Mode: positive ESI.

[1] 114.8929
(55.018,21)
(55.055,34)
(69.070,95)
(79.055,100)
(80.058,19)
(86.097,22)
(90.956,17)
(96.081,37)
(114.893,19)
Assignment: Unassigned. Retention time: 223 s. Energy setting: 35.

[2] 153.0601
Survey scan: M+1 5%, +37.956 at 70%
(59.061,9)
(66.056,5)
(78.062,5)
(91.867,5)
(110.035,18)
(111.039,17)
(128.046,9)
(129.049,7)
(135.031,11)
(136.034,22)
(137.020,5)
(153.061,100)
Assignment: The ion is C5H6N5O+. What was isolated is the M+1 isotope of that ion. Retention time: 223 s. Energy setting: 35.

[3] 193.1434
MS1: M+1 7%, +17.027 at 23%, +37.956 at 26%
(57.034,7) <C3H5O+>
(59.050,100) <C3H7O+>
(86.986,4)
(94.971,4)
(110.035,6)
(121.913,4)
(135.031,16)
(152.057,59)
(153.041,17)
Assignment: C9H21O4+; most likely C9H20O4 as [M+H]+. No structure assigned. Retention time: 223 s. Energy setting: 35.
Candidates for C9H20O4 [M+H]+, with the chance of each: 2-[2-(2-hydroxypropoxy)propoxy]propan-1-ol, CC(O)COC(C)COC(C)CO (0.09); 1-[2-(2-hydroxypropoxy)propoxy]propan-2-ol, CC(O)COCC(C)OCC(C)O (0.04); other (0.87)

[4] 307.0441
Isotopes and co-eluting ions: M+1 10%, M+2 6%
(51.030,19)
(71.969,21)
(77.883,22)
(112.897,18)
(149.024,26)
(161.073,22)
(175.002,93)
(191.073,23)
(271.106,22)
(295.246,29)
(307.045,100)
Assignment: The ion is C10H12KN4O5+. This ion alone may not settle the call. Retention time: 224 s. Energy setting: 35.

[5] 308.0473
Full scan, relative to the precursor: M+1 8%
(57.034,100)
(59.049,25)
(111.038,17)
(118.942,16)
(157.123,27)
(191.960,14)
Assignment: Tentatively Inosine, O=c1nc[nH]c2c1ncn2C1OC(CO)C(O)C1O or a related isomer (C10H12N4O5, [M+K]+). What was isolated is the M+1 isotope of that ion. Retention time: 225 s. Energy setting: 35.

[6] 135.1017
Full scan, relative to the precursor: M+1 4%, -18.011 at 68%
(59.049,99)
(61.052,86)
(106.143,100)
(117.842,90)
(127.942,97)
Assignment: C6H15O3+; most likely C6H14O3 as [M+H]+. No structure assigned. Some main peaks are unassigned, so the spectrum may be mixed. Retention time: 225 s. Energy setting: 35.

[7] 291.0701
(57.034,53) <C3H5O+>
(59.049,37) <C3H7O+>
(70.049,32)
(78.041,28)
(112.868,30)
(135.993,37)
(159.028,100)
Assignment: C10H12N4NaO5+; most likely C10H12N4O5 as [M+Na]+. No structure assigned. This scan alone may not settle the call. The spectrum may be mixed. Retention time: 225 s. Energy setting: 35.
Candidates for C10H12N4O5 [M+Na]+, with the chance of each: Inosine, O=c1nc[nH]c2c1ncn2C1OC(CO)C(O)C1O (0.35); Allopurinol riboside, OCC1OC(n2ncc3c(O)ncnc32)C(O)C1O (0.03); other (0.62)

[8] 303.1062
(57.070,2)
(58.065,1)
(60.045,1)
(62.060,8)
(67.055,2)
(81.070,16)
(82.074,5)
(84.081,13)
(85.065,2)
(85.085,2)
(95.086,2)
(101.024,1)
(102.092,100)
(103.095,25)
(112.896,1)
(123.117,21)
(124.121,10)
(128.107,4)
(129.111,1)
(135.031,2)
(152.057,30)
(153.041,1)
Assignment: The ion is C10H11N10O2+. This ion alone may not settle the call. Some main peaks are unassigned, so the spectrum may be mixed. The spectrum may be mixed. Retention time: 225 s. Energy setting: 35.

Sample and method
Organism: Vibrio cholerae
Instrument: Thermo Fusion Orbitrap
Material: bacterial cells
Method: hilic pos
Strain: N16961 background
This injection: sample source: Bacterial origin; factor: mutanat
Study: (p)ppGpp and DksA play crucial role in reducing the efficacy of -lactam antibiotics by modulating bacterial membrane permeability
